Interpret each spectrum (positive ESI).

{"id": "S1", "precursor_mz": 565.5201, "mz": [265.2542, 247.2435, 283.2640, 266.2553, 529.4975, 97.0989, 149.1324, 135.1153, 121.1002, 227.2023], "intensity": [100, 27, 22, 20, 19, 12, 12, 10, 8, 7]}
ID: The ion is C36H69O4+. This scan alone may not settle the call. It comes off at 11.8 min.

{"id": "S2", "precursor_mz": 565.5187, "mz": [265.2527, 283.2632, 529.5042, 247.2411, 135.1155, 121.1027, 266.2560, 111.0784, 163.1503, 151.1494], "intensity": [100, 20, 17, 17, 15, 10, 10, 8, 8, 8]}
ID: The ion is C36H69O4+. Class: Fatty Acyls. This scan alone may not settle the call. Estimated probability 0.98. It comes off at 11.9 min.
Peak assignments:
  283.2632 C18H35O2+
  265.2527 C18H33O+
  247.2411 C18H31+
  135.1155 C10H15+

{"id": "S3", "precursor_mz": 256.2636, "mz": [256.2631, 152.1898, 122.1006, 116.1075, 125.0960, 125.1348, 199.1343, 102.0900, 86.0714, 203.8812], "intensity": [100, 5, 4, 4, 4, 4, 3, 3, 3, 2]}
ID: Tentative composition C16H34NO+. It comes off at 12.0 min.

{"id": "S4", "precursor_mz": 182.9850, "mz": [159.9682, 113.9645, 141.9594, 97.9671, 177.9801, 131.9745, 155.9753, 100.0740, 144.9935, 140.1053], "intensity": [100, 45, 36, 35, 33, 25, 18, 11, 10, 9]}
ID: Reads as inorganic or metal-containing ion. Estimated probability 0.80. It comes off at 12.6 min.

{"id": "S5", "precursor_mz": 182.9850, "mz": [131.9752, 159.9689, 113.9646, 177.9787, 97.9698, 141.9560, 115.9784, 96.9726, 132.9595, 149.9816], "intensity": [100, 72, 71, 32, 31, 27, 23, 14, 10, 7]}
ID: Reads as inorganic or metal-containing ion. Estimated probability 0.80. It comes off at 12.6 min.

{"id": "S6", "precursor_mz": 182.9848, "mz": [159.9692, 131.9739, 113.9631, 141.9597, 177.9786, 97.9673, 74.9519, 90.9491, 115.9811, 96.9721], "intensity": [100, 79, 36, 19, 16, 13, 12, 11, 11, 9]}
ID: Reads as inorganic or metal-containing ion. Estimated probability 0.80. It comes off at 12.6 min.

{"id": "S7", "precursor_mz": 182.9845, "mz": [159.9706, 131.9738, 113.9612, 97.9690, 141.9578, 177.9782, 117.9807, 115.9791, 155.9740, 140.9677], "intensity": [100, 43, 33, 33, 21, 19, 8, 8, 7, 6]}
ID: Reads as inorganic or metal-containing ion. Estimated probability 0.80. It comes off at 12.6 min.

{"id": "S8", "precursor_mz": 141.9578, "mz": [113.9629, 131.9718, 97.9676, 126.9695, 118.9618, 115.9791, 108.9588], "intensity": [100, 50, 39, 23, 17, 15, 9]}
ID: Reads as inorganic or metal-containing ion. Estimated probability 0.80. It comes off at 12.6 min.

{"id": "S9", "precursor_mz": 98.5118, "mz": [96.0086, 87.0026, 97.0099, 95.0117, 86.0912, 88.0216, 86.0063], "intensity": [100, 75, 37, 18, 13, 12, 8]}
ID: No confident formula. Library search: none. It comes off at 12.6 min.

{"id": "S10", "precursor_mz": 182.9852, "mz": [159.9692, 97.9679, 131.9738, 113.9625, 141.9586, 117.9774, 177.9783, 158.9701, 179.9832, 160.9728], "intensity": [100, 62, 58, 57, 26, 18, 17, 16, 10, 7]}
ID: Reads as inorganic or metal-containing ion. Estimated probability 0.80. It comes off at 12.7 min.

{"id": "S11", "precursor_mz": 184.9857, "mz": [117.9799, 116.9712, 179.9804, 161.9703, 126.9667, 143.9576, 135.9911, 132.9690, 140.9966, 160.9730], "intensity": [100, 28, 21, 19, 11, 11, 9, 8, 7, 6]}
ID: Reads as inorganic or metal-containing ion. Estimated probability 0.80. It comes off at 12.7 min.

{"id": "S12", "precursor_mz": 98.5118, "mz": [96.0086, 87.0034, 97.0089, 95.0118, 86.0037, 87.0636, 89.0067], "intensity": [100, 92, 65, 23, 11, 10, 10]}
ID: No confident formula. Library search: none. It comes off at 12.7 min.

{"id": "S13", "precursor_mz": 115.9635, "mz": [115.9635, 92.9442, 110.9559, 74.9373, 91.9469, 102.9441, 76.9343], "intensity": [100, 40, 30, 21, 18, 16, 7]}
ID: Reads as inorganic or metal-containing ion. Estimated probability 0.80. It comes off at 12.7 min.

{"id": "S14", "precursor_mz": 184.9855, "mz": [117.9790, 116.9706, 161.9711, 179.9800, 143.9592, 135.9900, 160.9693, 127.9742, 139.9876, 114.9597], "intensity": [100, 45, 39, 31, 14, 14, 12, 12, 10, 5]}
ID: Reads as inorganic or metal-containing ion. Estimated probability 0.80. It comes off at 12.7 min.

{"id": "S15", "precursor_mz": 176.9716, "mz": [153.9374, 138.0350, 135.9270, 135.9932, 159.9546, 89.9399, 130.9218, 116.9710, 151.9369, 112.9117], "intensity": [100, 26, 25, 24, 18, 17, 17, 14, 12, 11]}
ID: Tentative composition CH7O6P2+. Some main peaks are unassigned, so the spectrum may be mixed. It comes off at 12.7 min.

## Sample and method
Species: Homo sapiens
Acquired on: maXis
Preparation in this study: Fecal swab heads extracted with 90% ethanol-water, sonicated, dried and resuspended; reverse-phase C18 UHPLC on Bruker Impact HD qTOF, positive ESI, data-dependent MS/MS.
Extract: 90% ethanol-water
Material: feces (swab extract)
Study: AMG Veg 500 09222016
Tags: fecal, American Gut, plant eaters
